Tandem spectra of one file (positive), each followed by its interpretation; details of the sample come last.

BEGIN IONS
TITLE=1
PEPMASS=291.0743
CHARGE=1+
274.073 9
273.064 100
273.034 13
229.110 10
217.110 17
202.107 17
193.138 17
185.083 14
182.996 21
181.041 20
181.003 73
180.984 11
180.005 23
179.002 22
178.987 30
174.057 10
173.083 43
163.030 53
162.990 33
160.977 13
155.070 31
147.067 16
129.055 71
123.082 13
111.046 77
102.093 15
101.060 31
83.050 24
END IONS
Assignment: Losses from the precursor: H2O to 273.064. Low-mass fragments fit 123.082 C8H11O+, 111.046 C6H7O2+. Ranked ion formulas (unconfirmed): C11H16ClN2O5+, score 0.19. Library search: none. Eluted at 1.9 min.

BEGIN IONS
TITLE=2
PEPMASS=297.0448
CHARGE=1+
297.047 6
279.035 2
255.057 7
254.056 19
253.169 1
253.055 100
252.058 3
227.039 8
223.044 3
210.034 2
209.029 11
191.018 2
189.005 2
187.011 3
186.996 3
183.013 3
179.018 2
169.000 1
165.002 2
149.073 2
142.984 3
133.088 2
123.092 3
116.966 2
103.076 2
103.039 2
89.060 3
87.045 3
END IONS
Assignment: Losses from the precursor: CO2 to 253.055. Ranked ion formulas (unconfirmed): C12H14N2O3PS+, score 0.52. Top candidate: [M+H]+ of C12H13N2O3PS. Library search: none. Eluted at 1.9 min.

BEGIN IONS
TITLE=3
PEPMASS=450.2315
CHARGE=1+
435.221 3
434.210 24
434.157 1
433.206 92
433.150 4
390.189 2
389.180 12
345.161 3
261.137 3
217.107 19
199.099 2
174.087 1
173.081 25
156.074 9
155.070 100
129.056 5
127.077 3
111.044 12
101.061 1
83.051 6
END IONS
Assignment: [M+NH4]+ of C20H32O10, probably 1,4,7,14,17,20-hexaoxacyclohexacosane-8,13,21,26-tetrone, O=C1CCCCC(=O)OCCOCCOC(=O)CCCCC(=O)OCCOCCO1. Class: Carboxylic acids and derivatives. Eluted at 1.9 min.
Peaks:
m/z 83.051 C5H7O+
m/z 111.044 C6H7O2+
m/z 129.056 C6H9O3+
m/z 173.081 C8H13O4+
m/z 217.107 C10H17O5+
m/z 389.180 C18H29O9+ loss of C2H7NO
m/z 433.206 C20H33O10+ loss of NH3
Chance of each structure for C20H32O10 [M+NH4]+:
1,4,7,14,17,20-hexaoxacyclohexacosane-8,13,21,26-tetrone, O=C1CCCCC(=O)OCCOCCOC(=O)CCCCC(=O)OCCOCCO1 (74%)
none of these (26%)

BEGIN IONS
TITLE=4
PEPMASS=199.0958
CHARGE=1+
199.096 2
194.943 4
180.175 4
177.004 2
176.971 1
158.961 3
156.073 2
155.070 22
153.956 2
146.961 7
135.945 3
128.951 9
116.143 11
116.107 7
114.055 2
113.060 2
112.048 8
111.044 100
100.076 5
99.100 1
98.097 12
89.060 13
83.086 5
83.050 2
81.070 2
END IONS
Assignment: Composition C10H15O4+; not identified further. This scan alone may not settle the call. Eluted at 1.9 min.
Peaks:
m/z 83.086 C6H11+
m/z 89.060 C4H9O2+
m/z 111.044 C6H7O2+ loss of C4H8O2
m/z 199.096 C10H15O4+ precursor

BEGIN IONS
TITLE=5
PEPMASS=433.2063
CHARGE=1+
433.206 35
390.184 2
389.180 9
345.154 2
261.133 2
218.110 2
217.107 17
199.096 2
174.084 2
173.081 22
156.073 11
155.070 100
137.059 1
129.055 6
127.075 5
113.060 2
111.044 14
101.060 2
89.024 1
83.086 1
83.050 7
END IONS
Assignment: Tentatively 1,4,7,14,17,20-hexaoxacyclohexacosane-8,13,21,26-tetrone, O=C1CCCCC(=O)OCCOCCOC(=O)CCCCC(=O)OCCOCCO1 (C20H32O10, [M+H]+). Eluted at 1.9 min.
Peaks:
m/z 83.050 C5H7O+
m/z 111.044 C6H7O2+
m/z 127.075 C7H11O2+
m/z 129.055 C6H9O3+
m/z 173.081 C8H13O4+
m/z 217.107 C10H17O5+
m/z 389.180 C18H29O9+ loss of C2H4O
m/z 433.206 C20H33O10+ precursor
Chance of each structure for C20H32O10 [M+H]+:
1,4,7,14,17,20-hexaoxacyclohexacosane-8,13,21,26-tetrone, O=C1CCCCC(=O)OCCOCCOC(=O)CCCCC(=O)OCCOCCO1 (67%)
none of these (33%)

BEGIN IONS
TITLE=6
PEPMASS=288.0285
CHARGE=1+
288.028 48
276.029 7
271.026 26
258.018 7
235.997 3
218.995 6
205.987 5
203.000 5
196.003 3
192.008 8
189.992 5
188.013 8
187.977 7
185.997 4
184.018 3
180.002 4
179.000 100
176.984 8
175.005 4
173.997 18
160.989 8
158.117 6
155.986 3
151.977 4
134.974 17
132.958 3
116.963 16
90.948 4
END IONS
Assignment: Reads as iron adduct ion (FeC10H16O6+). Eluted at 1.9 min.

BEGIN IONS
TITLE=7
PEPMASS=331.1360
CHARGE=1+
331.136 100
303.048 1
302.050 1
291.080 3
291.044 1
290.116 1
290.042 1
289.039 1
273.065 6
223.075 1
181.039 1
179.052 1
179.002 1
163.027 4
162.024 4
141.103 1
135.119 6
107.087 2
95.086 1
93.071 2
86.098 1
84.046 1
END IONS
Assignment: Composition C13H24NaO8+; not identified further. This ion alone may not settle the call. Eluted at 1.9 min.

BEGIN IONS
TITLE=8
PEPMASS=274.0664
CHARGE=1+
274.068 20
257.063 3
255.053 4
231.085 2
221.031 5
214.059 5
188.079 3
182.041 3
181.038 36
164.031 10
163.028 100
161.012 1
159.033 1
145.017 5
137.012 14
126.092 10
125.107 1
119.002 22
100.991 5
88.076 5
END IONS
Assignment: Ranked ion formulas (unconfirmed): C9H12N3O7+, score 0.51. Top candidate: [M+H]+ of C9H11N3O7. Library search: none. Eluted at 1.9 min.

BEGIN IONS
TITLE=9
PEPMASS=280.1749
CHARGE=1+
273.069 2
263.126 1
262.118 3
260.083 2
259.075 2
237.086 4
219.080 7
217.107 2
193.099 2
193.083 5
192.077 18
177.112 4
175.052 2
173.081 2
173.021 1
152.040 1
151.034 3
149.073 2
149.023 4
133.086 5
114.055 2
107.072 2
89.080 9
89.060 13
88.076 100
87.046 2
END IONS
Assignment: Best ion formula, uncertain: C12H26NO6+. This scan alone may not settle the call. Eluted at 1.9 min.
Peaks:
m/z 89.060 C4H9O2+

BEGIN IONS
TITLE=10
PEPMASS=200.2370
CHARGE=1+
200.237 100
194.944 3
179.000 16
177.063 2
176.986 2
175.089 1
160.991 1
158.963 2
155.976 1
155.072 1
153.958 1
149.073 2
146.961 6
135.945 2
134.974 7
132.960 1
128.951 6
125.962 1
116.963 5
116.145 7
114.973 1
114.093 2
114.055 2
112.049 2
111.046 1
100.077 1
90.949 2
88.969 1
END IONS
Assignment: Best ion formula, uncertain: C13H30N+. Eluted at 2.0 min.

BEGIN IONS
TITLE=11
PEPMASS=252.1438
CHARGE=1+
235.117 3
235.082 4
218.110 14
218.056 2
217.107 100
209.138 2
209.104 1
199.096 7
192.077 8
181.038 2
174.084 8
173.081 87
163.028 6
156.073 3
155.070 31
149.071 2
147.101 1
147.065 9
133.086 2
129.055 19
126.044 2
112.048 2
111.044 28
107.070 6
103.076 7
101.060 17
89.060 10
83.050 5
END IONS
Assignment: Tentatively 6-[2-(2-hydroxyethoxy)ethoxy]-6-oxohexanoic acid, O=C(O)CCCCC(=O)OCCOCCO or a related isomer (C10H18O6, [M+NH4]+). Eluted at 2.0 min.
Peaks:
m/z 83.050 C5H7O+
m/z 89.060 C4H9O2+
m/z 101.060 C5H9O2+
m/z 103.076 C5H11O2+
m/z 107.070 C4H11O3+
m/z 111.044 C6H7O2+
m/z 129.055 C6H9O3+
m/z 147.065 C6H11O4+
m/z 173.081 C8H13O4+ loss of C2H9NO2
m/z 199.096 C10H15O4+ loss of 2 H2O + NH3
m/z 217.107 C10H17O5+ loss of H2O + NH3
Chance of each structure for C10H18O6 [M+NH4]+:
6-[2-(2-hydroxyethoxy)ethoxy]-6-oxohexanoic acid, O=C(O)CCCCC(=O)OCCOCCO (41%)
bis(2-hydroxyethyl) hexanedioate, O=C(CCCCC(=O)OCCO)OCCO (22%)
bis(2-hydroxyethyl) 3-methylpentanedioate, CC(CC(=O)OCCO)CC(=O)OCCO (4%)
none of these (33%)

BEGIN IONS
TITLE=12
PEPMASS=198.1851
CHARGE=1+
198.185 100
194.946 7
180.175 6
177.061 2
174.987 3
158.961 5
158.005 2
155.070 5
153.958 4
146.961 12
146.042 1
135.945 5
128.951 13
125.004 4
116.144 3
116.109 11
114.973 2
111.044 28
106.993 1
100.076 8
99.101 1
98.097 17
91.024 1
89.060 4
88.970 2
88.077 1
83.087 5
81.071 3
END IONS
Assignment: Ion C12H24NO+, likely [M+H]+ of C12H23NO; structure open. Eluted at 2.0 min.

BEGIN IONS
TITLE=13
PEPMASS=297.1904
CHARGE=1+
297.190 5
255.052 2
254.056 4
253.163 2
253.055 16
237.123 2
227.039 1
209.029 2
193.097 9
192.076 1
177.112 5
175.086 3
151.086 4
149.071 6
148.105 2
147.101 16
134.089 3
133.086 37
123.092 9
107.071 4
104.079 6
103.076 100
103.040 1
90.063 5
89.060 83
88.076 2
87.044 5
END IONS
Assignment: Tentatively hexaethylene glycol monomethyl ether, COCCOCCOCCOCCOCCOCCO or a related isomer (C13H28O7, [M+H]+). Eluted at 2.0 min.
Peaks:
m/z 87.044 C4H7O2+
m/z 89.060 C4H9O2+
m/z 103.076 C5H11O2+
m/z 147.101 C7H15O3+
m/z 177.112 C8H17O4+
m/z 297.190 C13H29O7+ precursor
Chance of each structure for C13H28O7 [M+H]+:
hexaethylene glycol monomethyl ether, COCCOCCOCCOCCOCCOCCO (45%)
none of these (55%)

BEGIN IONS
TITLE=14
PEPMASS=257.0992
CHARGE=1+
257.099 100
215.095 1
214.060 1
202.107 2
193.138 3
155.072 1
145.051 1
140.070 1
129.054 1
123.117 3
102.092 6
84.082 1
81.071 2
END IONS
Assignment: Low-mass fragments fit 81.071 C6H9+. No confident formula. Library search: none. Eluted at 2.0 min.

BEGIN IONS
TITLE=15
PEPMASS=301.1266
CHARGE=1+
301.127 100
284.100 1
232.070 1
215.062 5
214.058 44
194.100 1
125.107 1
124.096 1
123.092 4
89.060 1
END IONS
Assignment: Composition C12H22NaO7+; not identified further. This ion alone may not settle the call. Eluted at 2.0 min.

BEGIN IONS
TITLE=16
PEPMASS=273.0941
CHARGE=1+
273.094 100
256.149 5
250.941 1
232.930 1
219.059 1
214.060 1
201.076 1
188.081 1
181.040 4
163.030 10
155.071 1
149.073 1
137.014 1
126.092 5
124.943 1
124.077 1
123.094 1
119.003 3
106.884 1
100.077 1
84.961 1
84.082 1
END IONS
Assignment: Composition C10H18NaO7+; not identified further. This ion alone may not settle the call. Eluted at 2.0 min.

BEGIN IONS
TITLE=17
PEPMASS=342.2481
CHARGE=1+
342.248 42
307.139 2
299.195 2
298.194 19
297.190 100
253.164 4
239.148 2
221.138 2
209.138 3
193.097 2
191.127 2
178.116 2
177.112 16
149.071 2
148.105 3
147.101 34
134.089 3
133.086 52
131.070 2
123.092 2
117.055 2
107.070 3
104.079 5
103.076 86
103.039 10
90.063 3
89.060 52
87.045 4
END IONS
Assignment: Ion C15H36NO7+, likely [M+NH4]+ of C15H32O7; structure open. This scan alone may not settle the call. Eluted at 2.0 min.
Peaks:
m/z 89.060 C4H9O2+
m/z 103.039 C4H7O3+
m/z 103.076 C5H11O2+
m/z 147.101 C7H15O3+
m/z 177.112 C8H17O4+
m/z 253.164 C11H25O6+ loss of C4H11NO
m/z 297.190 C13H29O7+ loss of C2H7N
m/z 342.248 C15H36NO7+ precursor

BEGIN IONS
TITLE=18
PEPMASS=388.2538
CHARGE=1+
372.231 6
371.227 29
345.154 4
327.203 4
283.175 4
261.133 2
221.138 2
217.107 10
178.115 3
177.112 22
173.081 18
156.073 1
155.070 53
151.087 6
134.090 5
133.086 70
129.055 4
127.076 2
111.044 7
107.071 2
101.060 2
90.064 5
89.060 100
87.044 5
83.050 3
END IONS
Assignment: Tentatively Octaethylene glycol, OCCOCCOCCOCCOCCOCCOCCOCCO (C16H34O9, [M+NH4]+). Eluted at 2.0 min.
Peaks:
m/z 87.044 C4H7O2+
m/z 89.060 C4H9O2+
m/z 111.044 C6H7O2+
m/z 173.081 C8H13O4+
m/z 177.112 C8H17O4+
m/z 371.227 C16H35O9+ loss of NH3
Chance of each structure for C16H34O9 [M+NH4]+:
Octaethylene glycol, OCCOCCOCCOCCOCCOCCOCCOCCO (54%)
none of these (46%)

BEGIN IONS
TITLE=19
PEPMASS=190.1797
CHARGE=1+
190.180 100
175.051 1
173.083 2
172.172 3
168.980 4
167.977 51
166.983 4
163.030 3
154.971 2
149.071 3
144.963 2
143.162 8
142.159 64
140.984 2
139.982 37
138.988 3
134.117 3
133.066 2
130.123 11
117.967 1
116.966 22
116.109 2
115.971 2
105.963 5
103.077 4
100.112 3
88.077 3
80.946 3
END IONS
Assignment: Ion C10H24NO2+, likely [M+H]+ of C10H23NO2; structure open. Eluted at 2.0 min.

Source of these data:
Organism: Homo sapiens
Mass spectrometer: Q Exactive
Preparation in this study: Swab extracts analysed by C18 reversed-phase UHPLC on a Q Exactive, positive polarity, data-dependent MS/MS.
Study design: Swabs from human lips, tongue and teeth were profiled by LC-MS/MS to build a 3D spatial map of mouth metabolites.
Material: mouth swab
Method: C18 RP-UHPLC, Q Exactive, positive mode
Dataset: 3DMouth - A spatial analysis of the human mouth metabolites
Keywords: Human, Swab, Mouth, Teeth
